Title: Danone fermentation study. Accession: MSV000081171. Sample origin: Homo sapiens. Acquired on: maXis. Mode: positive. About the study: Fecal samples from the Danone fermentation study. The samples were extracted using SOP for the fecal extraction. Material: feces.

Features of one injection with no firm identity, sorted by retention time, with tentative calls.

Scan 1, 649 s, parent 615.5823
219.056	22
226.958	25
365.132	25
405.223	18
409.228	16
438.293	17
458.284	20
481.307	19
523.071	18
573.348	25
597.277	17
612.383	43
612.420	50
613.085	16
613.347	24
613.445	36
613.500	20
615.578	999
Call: Best ion formula, uncertain: C38H76N2NaO2+. This ion alone may not settle the call.

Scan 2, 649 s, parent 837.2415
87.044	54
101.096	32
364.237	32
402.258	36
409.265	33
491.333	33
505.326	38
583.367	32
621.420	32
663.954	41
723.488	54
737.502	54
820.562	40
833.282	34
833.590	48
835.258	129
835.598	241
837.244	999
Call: Small ions: 101.096 C6H13O+, 87.044 C4H7O2+.

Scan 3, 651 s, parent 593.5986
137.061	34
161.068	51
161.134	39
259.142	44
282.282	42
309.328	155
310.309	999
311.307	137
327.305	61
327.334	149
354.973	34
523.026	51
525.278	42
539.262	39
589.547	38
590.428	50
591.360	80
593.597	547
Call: Best ion formula, uncertain: C38H77N2O2+. This scan alone may not settle the call.
